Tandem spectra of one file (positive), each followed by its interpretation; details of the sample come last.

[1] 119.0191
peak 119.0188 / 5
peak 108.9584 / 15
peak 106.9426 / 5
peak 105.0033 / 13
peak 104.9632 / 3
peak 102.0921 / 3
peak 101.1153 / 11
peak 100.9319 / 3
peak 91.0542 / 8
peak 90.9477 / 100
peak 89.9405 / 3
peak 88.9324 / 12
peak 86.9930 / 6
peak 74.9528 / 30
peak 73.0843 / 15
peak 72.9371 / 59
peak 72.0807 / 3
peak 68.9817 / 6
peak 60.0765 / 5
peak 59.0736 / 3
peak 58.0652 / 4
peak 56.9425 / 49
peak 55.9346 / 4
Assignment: Likely inorganic or metal-containing ion. (p = 0.80). RT 0.9 min.

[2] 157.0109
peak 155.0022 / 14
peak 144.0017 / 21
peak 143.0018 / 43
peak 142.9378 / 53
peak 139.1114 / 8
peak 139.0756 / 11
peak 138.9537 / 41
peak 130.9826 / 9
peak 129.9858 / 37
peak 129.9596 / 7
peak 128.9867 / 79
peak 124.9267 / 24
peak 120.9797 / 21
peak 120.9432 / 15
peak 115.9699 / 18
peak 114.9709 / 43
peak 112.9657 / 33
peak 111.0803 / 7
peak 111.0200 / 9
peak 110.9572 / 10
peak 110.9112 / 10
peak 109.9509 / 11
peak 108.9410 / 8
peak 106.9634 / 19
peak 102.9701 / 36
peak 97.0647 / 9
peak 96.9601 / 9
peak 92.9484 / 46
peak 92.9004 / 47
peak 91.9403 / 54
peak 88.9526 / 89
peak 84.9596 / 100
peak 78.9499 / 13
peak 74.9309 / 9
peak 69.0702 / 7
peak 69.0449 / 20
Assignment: Likely inorganic or metal-containing ion. (p = 0.80). RT 0.9 min.

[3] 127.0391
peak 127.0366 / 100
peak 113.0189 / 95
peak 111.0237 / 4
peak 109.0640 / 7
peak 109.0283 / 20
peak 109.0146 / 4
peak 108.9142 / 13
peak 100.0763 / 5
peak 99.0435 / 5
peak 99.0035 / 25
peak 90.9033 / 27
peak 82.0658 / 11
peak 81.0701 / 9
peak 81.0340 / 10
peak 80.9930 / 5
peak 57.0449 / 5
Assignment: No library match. Formula: undetermined. Losses from the precursor: H2O to 109.0283, CH2O2 to 81.0340. RT 0.9 min.

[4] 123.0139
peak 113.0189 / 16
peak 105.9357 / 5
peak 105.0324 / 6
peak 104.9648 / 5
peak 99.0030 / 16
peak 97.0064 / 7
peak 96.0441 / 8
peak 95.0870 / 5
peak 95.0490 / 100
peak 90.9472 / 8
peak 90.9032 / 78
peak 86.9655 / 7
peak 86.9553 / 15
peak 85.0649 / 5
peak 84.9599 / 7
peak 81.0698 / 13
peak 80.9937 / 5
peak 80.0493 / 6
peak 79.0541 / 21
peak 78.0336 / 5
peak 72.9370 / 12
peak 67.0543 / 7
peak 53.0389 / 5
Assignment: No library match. Formula: undetermined. RT 0.9 min.

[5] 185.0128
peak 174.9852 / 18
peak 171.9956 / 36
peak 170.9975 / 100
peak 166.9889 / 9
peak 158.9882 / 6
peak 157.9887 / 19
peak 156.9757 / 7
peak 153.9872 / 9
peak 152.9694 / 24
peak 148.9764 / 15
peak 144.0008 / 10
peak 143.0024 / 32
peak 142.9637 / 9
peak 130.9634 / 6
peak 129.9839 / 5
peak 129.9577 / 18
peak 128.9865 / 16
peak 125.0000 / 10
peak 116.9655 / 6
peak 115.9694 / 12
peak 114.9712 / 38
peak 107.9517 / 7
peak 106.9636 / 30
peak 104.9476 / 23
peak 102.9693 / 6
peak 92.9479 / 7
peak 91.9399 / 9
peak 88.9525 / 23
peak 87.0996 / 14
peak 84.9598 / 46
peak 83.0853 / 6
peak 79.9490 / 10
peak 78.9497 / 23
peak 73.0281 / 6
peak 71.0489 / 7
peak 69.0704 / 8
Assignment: Likely inorganic or metal-containing ion. (p = 0.80). RT 0.9 min.

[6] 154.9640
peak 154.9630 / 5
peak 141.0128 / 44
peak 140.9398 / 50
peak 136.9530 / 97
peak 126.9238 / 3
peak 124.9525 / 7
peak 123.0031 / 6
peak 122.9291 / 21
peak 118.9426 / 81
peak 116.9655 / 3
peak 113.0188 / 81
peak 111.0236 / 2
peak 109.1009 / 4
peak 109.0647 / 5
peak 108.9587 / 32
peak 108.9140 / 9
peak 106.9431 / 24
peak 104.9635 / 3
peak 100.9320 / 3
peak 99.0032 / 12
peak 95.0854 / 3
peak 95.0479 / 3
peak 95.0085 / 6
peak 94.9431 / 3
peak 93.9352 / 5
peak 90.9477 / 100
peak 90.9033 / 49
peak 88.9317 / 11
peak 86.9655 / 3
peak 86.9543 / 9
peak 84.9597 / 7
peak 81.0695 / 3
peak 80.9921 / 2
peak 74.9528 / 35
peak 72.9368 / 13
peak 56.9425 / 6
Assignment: Likely inorganic or metal-containing ion. (p = 0.80). RT 0.9 min.

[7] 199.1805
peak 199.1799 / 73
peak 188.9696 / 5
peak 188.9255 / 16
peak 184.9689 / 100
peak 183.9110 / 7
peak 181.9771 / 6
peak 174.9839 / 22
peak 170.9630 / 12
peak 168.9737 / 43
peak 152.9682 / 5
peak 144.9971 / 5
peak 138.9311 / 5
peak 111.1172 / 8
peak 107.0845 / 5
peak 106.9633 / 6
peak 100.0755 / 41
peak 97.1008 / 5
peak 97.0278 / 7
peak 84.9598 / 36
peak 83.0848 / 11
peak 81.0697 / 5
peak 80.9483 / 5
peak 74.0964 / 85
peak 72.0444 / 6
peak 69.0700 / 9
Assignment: Ion C11H23N2O+, likely [M+H]+ of C11H22N2O; structure open. RT 0.9 min.

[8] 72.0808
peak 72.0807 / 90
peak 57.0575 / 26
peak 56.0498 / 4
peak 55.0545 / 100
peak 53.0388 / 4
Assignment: The ion is C4H10N+. (p = 1.00). RT 0.9 min.
Peaks:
- 55.0545 C4H7+ (loss of NH3)
- 56.0498 C3H6N+ (loss of CH4)
- 72.0807 precursor

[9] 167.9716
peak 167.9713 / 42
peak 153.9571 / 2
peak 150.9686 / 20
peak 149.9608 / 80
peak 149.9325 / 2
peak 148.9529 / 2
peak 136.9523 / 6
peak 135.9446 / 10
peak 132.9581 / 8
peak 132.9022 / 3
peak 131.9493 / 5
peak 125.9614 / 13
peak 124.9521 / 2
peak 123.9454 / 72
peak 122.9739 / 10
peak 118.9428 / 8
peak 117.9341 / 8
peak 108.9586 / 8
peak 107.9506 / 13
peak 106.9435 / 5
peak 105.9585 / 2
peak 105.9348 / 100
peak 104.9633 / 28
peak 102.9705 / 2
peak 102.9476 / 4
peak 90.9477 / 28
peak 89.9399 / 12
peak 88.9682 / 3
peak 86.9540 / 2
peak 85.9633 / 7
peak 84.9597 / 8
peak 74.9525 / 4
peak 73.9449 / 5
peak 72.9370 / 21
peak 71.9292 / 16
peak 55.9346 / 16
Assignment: Likely inorganic or metal-containing ion. (p = 0.80). RT 0.9 min.

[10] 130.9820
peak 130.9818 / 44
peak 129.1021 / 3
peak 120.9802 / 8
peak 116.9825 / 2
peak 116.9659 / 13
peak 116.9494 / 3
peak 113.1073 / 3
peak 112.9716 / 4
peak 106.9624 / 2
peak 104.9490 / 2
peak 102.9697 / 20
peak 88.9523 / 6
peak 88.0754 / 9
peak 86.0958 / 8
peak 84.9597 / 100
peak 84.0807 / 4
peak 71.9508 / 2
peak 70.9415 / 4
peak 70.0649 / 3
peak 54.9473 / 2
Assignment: Likely inorganic or metal-containing ion. (p = 0.80). RT 0.9 min.

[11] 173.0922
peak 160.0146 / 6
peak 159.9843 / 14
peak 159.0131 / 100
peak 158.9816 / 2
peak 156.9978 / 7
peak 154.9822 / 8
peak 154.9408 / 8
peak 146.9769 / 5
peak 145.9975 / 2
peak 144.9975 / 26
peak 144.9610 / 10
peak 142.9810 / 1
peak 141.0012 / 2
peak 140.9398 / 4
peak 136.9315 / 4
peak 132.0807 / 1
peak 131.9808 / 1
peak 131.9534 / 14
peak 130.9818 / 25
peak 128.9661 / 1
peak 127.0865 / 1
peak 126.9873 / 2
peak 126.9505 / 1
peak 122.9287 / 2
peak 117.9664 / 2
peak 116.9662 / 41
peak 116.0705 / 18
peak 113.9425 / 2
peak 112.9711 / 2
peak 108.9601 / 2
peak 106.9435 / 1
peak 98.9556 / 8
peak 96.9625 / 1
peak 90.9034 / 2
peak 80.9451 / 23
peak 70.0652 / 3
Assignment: Tentative composition C7H13N2O3+. Much of the strong signal is not assigned to this ion. RT 0.9 min.

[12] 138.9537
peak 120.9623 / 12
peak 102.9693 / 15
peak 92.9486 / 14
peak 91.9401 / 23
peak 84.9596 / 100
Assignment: Likely inorganic or metal-containing ion. (p = 0.80). RT 0.9 min.

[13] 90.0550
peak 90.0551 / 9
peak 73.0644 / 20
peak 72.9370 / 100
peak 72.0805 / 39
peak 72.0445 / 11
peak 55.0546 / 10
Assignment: Ion C3H8NO2+, likely [M+H]+ of C3H7NO2; structure open. Much of the strong signal is not assigned to this ion. RT 0.9 min.

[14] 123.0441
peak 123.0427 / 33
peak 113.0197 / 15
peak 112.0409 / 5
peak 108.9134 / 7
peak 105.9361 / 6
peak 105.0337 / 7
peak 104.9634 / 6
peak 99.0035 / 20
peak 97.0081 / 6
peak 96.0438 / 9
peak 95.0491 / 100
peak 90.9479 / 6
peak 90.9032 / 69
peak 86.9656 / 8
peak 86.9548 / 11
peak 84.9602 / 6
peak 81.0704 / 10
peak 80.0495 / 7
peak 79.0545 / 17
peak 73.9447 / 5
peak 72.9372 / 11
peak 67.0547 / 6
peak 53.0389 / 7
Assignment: Ion C7H7O2+, likely [M+H]+ of C7H6O2; structure open. RT 0.9 min.

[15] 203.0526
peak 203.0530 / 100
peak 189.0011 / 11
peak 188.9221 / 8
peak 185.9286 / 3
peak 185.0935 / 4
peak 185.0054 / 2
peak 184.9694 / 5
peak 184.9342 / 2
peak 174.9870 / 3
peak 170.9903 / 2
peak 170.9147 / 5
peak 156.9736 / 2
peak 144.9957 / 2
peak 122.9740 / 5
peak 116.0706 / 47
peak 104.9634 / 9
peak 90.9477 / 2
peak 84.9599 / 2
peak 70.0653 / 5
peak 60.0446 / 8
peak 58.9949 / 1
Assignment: The ion is C6H12NaO6+. A better scan would help confirm this. RT 0.9 min.

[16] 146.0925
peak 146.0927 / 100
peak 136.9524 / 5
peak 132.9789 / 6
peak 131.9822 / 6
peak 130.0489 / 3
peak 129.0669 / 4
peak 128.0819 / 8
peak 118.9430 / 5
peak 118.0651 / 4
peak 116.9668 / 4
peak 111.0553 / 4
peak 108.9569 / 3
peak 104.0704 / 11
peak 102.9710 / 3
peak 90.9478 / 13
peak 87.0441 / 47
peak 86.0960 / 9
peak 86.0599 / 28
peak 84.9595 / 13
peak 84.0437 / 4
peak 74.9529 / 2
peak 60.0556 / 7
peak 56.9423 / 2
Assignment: [M+H]+ of C5H11N3O2; best candidate, uncertain: 4-guanidinobutanoic acid, NC(N)=NCCCC(=O)O. Likely class: Carboxylic acids and derivatives. (p = 0.55). RT 0.9 min.
Peaks:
- 84.0437 C4H6NO+ (loss of CH6N2O)
- 86.0599 C4H8NO+ (loss of CH4N2O)
- 87.0441 C4H7O2+ (loss of CH5N3)
- 104.0704 C4H10NO2+ (loss of CH2N2)
- 111.0553 C5H7N2O+ (loss of H2O + NH3)
- 128.0819 C5H10N3O+ (loss of H2O)
- 146.0927 precursor
Structure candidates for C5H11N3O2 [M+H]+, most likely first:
- 55% 4-guanidinobutanoic acid, NC(N)=NCCCC(=O)O
- 20% 4-(hydrazinylmethylideneamino)butanoic acid, NN=CNCCCC(=O)O
- 25% not listed

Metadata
Organism: Mus musculus
MS platform: Q Exactive HF
Study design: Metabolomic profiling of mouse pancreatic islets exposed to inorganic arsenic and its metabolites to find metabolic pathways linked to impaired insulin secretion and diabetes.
Material: pancreatic islets
Project: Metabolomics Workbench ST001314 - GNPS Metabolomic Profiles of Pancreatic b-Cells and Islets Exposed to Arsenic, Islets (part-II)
